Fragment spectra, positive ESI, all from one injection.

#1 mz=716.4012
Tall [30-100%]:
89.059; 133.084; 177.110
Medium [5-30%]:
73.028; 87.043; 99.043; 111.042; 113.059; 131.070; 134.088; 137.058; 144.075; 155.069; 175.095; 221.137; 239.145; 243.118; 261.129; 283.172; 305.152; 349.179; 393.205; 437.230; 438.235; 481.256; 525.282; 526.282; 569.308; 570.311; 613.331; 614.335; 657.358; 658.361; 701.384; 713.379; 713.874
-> Low-mass fragments fit 144.075 C5H10N3O2+, 89.059 C4H9O2+, 87.043 C4H7O2+, 73.028 C3H5O2+. Observed at 5.0 min.

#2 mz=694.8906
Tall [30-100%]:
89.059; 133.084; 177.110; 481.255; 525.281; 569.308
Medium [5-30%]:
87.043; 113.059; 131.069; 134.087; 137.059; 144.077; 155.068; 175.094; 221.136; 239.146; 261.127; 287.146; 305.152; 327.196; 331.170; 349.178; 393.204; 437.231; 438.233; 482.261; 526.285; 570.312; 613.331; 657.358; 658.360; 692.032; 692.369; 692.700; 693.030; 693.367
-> Low-mass fragments fit 89.059 C4H9O2+, 87.043 C4H7O2+. Observed at 5.0 min.

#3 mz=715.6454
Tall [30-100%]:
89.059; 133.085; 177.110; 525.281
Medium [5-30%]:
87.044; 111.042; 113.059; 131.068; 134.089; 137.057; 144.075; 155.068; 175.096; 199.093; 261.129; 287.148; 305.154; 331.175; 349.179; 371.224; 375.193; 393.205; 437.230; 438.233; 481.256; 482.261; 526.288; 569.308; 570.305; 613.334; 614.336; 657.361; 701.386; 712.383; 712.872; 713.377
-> Low-mass fragments fit 144.075 C5H10N3O2+, 89.059 C4H9O2+, 87.044 C4H7O2+. Observed at 5.1 min.

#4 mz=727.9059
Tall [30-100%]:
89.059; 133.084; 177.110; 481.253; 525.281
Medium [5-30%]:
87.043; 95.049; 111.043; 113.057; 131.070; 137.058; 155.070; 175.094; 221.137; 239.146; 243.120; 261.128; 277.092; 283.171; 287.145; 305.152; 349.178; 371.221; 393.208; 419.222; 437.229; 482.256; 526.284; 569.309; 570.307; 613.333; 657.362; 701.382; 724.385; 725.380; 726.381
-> Low-mass fragments fit 89.059 C4H9O2+, 87.043 C4H7O2+. Observed at 5.1 min.

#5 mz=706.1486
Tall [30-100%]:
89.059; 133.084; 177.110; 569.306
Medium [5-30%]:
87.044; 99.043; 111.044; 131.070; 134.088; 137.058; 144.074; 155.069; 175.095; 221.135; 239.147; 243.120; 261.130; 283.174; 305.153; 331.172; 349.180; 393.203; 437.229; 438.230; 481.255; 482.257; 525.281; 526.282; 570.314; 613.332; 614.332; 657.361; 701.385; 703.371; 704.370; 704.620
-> Low-mass fragments fit 89.059 C4H9O2+, 87.044 C4H7O2+. Observed at 5.0 min.

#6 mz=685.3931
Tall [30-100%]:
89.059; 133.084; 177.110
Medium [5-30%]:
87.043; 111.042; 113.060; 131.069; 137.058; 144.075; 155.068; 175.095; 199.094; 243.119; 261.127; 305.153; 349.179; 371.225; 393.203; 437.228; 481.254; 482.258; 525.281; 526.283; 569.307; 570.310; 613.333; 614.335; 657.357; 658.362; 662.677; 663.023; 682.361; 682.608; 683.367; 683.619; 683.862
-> Precursor loses C2H4 to 657.357. Low-mass fragments fit 144.075 C5H10N3O2+, 89.059 C4H9O2+, 87.043 C4H7O2+. Observed at 5.0 min.

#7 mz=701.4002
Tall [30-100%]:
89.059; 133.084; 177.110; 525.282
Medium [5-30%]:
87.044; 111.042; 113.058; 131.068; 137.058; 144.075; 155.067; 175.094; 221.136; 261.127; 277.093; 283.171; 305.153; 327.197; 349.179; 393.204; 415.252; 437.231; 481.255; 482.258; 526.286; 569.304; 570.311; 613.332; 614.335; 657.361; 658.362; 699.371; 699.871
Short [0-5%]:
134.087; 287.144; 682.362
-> Low-mass fragments fit 89.059 C4H9O2+, 87.044 C4H7O2+. Observed at 5.0 min.

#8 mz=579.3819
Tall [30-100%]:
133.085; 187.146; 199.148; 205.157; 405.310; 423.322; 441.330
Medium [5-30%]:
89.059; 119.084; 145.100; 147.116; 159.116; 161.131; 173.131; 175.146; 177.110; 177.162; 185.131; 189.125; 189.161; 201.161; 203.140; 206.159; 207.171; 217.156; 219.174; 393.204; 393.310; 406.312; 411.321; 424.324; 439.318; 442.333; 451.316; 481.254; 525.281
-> Low-mass fragments fit 89.059 C4H9O2+. Observed at 5.0 min.

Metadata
Species: Mus musculus
Acquired on: maXis
Preparation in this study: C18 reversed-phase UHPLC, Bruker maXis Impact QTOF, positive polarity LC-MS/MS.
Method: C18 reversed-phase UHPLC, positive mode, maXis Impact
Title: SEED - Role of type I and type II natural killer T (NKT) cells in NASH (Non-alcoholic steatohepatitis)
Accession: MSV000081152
